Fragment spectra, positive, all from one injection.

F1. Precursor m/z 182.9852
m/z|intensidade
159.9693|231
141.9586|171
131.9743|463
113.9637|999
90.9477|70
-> Reads as inorganic or metal-containing ion. Estimated probability 0.80. It comes off at 0.1 min.

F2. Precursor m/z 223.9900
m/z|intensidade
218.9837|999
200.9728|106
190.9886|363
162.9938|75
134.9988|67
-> Reads as metal adduct ion. Estimated probability 0.58. It comes off at 0.6 min.

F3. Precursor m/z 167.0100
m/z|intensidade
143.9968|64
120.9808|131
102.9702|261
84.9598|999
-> Reads as calcium adduct ion (CaC3H8N2O2Na+). Estimated probability 0.86. It comes off at 0.6 min.

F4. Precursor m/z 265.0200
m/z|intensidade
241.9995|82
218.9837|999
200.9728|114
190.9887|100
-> Reads as inorganic or metal-containing ion. Estimated probability 0.80. It comes off at 0.6 min.

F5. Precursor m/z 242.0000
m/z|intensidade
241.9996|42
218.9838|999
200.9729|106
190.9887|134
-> Reads as inorganic or metal-containing ion. Estimated probability 0.80. It comes off at 0.6 min.

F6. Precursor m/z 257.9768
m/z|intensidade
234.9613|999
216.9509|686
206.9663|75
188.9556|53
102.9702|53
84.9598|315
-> Reads as inorganic or metal-containing ion. Estimated probability 0.80. It comes off at 0.6 min.

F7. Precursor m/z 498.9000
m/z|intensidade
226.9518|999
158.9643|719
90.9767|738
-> Reads as salt cluster ion (C7H3O10F6Na6+). Estimated probability 0.96. It comes off at 0.6 min.

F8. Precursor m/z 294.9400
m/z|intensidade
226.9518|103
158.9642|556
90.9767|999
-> Reads as inorganic or metal-containing ion. Estimated probability 0.80. It comes off at 0.6 min.

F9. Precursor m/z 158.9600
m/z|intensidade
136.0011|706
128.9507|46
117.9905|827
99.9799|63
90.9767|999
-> Reads as inorganic or metal-containing ion. A better scan would help confirm this. Estimated probability 0.78. It comes off at 0.6 min.

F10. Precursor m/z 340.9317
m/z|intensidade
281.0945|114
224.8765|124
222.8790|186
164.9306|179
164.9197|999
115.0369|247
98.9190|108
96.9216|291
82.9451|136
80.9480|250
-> Reads as inorganic or metal-containing ion. Estimated probability 0.80. It comes off at 0.6 min.

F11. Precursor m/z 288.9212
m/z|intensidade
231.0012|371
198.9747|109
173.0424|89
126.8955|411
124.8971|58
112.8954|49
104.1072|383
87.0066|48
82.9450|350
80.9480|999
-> Reads as inorganic or metal-containing ion. A better scan would help confirm this. Estimated probability 0.78. It comes off at 0.6 min.

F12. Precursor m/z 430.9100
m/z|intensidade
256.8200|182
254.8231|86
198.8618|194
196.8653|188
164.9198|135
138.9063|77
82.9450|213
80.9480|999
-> Reads as inorganic or metal-containing ion. Estimated probability 0.80. It comes off at 0.6 min.

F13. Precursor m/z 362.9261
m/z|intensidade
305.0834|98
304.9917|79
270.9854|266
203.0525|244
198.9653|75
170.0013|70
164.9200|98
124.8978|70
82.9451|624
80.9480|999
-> Reads as inorganic or metal-containing ion. Estimated probability 0.80. It comes off at 0.6 min.

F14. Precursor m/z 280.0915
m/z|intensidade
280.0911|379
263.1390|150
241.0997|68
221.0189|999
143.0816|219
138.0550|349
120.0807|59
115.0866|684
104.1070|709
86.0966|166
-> [M+Na]+ of C8H20NO6P, probably Glycero-3-phosphocholine, C[N+](C)(C)CCOP(=O)([O-])OCC(O)CO. Likely class: Glycerophospholipids. Another ion of the same compound would help confirm this. Estimated probability 0.85. It comes off at 0.6 min.
Peak assignments: 86.0966: C5H12N+; 104.1070: C5H14NO+ choline; 120.0807: C8H10N+; 138.0550: C7H8NO2+; 221.0189: C5H11NaO6P+ loss of C3H9N; 280.0911: C8H20NNaO6P+ (precursor)

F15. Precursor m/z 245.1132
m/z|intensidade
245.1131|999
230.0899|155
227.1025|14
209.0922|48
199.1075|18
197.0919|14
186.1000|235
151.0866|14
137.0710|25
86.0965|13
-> [M+H]+ of C10H16N2O5, probably Palythine, COC1=C(NCC(=O)O)CC(O)(CO)CC1=N. Estimated probability 0.79. It comes off at 0.6 min.
Chance of each structure for C10H16N2O5 [M+H]+: Palythine, COC1=C(NCC(=O)O)CC(O)(CO)CC1=N (0.79); none of these (0.21)
Peak assignments: 86.0965: C5H12N+; 137.0710: C7H9N2O+; 151.0866: C8H11N2O+ loss of C2H6O4; 197.0919: C9H13N2O3+ loss of CH4O2; 199.1075: C9H15N2O3+ loss of CH2O2; 209.0922: C10H13N2O3+ loss of 2 H2O; 227.1025: C10H15N2O4+ loss of H2O; 230.0899: C9H14N2O5+•; 245.1131: C10H17N2O5+ (precursor)

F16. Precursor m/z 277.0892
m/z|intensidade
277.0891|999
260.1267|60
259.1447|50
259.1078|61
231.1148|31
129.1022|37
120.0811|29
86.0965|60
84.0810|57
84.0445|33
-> Low-mass fragments fit 129.1022 C6H13N2O+, 86.0965 C5H12N+, 84.0810 C5H10N+, 84.0445 C4H6NO+. Possible markers: 86.0965 (leucine or isoleucine immonium), 84.0810 (lysine or pipecolate immonium), 84.0445 (glutamate or glutamine fragment). It comes off at 0.6 min.

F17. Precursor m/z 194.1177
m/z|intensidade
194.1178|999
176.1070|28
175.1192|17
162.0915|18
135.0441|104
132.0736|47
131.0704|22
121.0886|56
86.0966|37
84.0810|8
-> Likely formula C11H15NO2 ([M+H]+, ion C11H16NO2+). Estimated probability 0.90. It comes off at 0.7 min.
Chance of each structure for C11H15NO2 [M+H]+: 1,3-Benzodioxolylbutanamine, CCC(N)Cc1ccc2c(c1)OCO2 (0.12); 2-phenyl-2-(propylamino)acetic acid, CCCNC(C(=O)O)c1ccccc1 (0.03); none of these (0.85)
Peak assignments: 84.0810: C5H10N+; 86.0966: C5H12N+; 121.0886: C8H11N+•; 135.0441: C8H7O2+ loss of C3H9N; 162.0915: C10H12NO+ loss of CH4O; 176.1070: C11H14NO+ loss of H2O; 194.1178: C11H16NO2+ (precursor)

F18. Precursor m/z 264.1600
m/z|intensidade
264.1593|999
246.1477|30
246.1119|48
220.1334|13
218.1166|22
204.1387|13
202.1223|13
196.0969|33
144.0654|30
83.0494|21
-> Best ion formula, uncertain: C15H22NO3+. A better scan would help confirm this. Estimated probability 0.88. It comes off at 0.7 min.
Peak assignments: 83.0494: C5H7O+; 144.0654: C6H10NO3+; 196.0969: C10H14NO3+ loss of C5H8; 202.1223: C13H16NO+ loss of C2H6O2; 204.1387: C13H18NO+ loss of C2H4O2; 218.1166: C13H16NO2+ loss of C2H6O; 220.1334: C13H18NO2+ loss of C2H4O; 264.1593: C15H22NO3+ (precursor)

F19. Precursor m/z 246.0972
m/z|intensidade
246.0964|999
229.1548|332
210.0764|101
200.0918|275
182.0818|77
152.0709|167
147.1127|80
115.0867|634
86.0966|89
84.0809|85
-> Best ion formula, uncertain: C10H16NO6+. A better scan would help confirm this. It comes off at 0.9 min.

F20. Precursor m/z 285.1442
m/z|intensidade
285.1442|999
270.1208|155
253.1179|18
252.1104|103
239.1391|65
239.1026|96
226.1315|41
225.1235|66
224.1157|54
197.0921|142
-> [M+H]+ of C13H20N2O5, probably Palythene, CC=CNC1=C(OC)C(=NCC(=O)O)CC(O)(CO)C1. Likely class: Carboxylic acids and derivatives. Estimated probability 0.76. It comes off at 0.9 min.
Chance of each structure for C13H20N2O5 [M+H]+: Palythene, CC=CNC1=C(OC)C(=NCC(=O)O)CC(O)(CO)C1 (0.76); none of these (0.24)
Peak assignments: 197.0921: C9H13N2O3+ loss of C4H8O2; 224.1157: C11H16N2O3+•; 225.1235: C11H17N2O3+ loss of C2H4O2; 226.1315: C11H18N2O3+•; 239.1026: C11H15N2O4+ loss of C2H6O; 239.1391: C12H19N2O3+ loss of CH2O2; 252.1104: C12H16N2O4+•; 253.1179: C12H17N2O4+ loss of CH4O; 270.1208: C12H18N2O5+•; 285.1442: C13H21N2O5+ (precursor)

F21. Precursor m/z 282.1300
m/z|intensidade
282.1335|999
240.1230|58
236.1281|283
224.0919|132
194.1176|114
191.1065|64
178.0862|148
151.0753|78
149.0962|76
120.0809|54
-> Low-mass fragments fit 120.0809 C8H10N+. Possible markers: 120.0809 (phenylalanine immonium). It comes off at 0.9 min.

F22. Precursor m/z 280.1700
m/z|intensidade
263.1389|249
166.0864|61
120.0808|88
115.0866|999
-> Low-mass fragments fit 120.0808 C8H10N+, 115.0866 C5H11N2O+. It comes off at 1.0 min.

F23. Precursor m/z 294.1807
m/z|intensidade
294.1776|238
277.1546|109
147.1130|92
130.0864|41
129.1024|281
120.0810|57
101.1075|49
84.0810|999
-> Tentatively Lysylphenylalanine, NCCCCC(N)C(=O)NC(Cc1ccccc1)C(=O)O or a related isomer (C15H23N3O3, [M+H]+). Estimated probability 0.59. It comes off at 1.2 min.
Chance of each structure for C15H23N3O3 [M+H]+: Lysylphenylalanine, NCCCCC(N)C(=O)NC(Cc1ccccc1)C(=O)O (0.59); phenylalanyllysine, NCCCCC(NC(=O)C(N)Cc1ccccc1)C(=O)O (0.06); none of these (0.35)
Peak assignments: 84.0810: C5H10N+; 101.1075: C5H13N2+; 120.0810: C8H10N+; 129.1024: C6H13N2O+; 130.0864: C6H12NO2+; 147.1130: C6H15N2O2+; 277.1546: C15H21N2O3+ loss of NH3

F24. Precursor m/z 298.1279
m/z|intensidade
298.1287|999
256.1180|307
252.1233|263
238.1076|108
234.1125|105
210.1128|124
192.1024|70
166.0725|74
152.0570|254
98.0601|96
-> Mass differences fit C2H2O to 256.1180, CH2O2 to 252.1233, C2H4O2 to 238.1076, CH2O2 + H2O to 234.1125. Low-mass fragments fit 166.0725 C6H8N5O+, 98.0601 C5H8NO+. It comes off at 1.4 min.

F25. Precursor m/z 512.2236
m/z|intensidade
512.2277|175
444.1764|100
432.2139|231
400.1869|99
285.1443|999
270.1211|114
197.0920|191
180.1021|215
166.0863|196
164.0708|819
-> Formula candidates: C23H34N3O10+ 0.26. It comes off at 2.3 min.

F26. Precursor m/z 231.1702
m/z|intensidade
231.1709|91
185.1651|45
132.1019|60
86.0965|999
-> Tentatively H-Ile-Val-OH, CCC(C)C(N)C(=O)NC(C(=O)O)C(C)C or a related isomer (C11H22N2O3, [M+H]+). Estimated probability 0.52. It comes off at 2.4 min.
Chance of each structure for C11H22N2O3 [M+H]+: H-Ile-Val-OH, CCC(C)C(N)C(=O)NC(C(=O)O)C(C)C (0.52); Leucylvaline, CC(C)CC(N)C(=O)NC(C(=O)O)C(C)C (0.06); none of these (0.42)
Peak assignments: 86.0965: C5H12N+; 132.1019: C6H14NO2+ loss of C5H9NO; 185.1651: C10H21N2O+ loss of CH2O2; 231.1709: C11H23N2O3+ (precursor)

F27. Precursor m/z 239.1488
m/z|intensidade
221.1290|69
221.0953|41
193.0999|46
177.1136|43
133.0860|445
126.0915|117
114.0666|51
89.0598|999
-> Likely formula C10H22O6 ([M+H]+, ion C10H23O6+). A better scan would help confirm this. Estimated probability 0.93. It comes off at 2.4 min.
Chance of each structure for C10H22O6 [M+H]+: pentaethylene glycol, OCCOCCOCCOCCOCCO (0.30); none of these (0.70)
Peak assignments: 89.0598: C4H9O2+

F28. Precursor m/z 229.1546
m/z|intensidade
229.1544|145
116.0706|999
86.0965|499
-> [M+H]+ of C11H20N2O3; probably H-Ile-Pro-OH, CCC(C)C(N)C(=O)N1CCCC1C(=O)O or a near isomer. Likely class: Carboxylic acids and derivatives. Estimated probability 0.71. It comes off at 2.5 min.
Chance of each structure for C11H20N2O3 [M+H]+: H-Ile-Pro-OH, CCC(C)C(N)C(=O)N1CCCC1C(=O)O (0.42); Leucylproline, CC(C)CC(N)C(=O)N1CCCC1C(=O)O (0.16); none of these (0.42)
Peak assignments: 86.0965: C5H12N+; 116.0706: C5H10NO2+; 229.1544: C11H21N2O3+ (precursor)

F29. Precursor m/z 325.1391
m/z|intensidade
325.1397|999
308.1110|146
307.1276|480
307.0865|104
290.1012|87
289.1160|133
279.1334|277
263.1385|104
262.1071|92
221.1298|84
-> Ion formula C15H21N2O6+; adduct and structure open. Estimated probability 0.99. It comes off at 2.5 min.
Peak assignments: 262.1071: C14H16NO4+ loss of CH5NO2; 263.1385: C14H19N2O3+ loss of CH2O3; 279.1334: C14H19N2O4+ loss of CH2O2; 325.1397: C15H21N2O6+ (precursor)

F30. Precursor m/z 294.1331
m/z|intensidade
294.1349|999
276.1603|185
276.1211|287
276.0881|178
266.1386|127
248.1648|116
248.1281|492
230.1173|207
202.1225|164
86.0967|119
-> Best ion formula, uncertain: C15H20NO5+. Estimated probability 0.79. It comes off at 2.7 min.
Peak assignments: 86.0967: C5H12N+; 202.1225: C13H16NO+ loss of C2H4O4; 230.1173: C14H16NO2+ loss of CH2O2 + H2O; 248.1281: C14H18NO3+ loss of CH2O2; 266.1386: C14H20NO4+ loss of CO; 294.1349: C15H20NO5+ (precursor)

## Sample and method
Source given for the study: environmental samples
Mass spectrometer: Q Exactive
Study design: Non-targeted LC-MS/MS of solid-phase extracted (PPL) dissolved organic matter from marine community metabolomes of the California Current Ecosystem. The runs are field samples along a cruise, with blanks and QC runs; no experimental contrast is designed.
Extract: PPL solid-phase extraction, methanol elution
Material: seawater dissolved organic matter
Method: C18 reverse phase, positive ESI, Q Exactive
Latitude and longitude as deposited: 34.85 N, 121.56 W
Project: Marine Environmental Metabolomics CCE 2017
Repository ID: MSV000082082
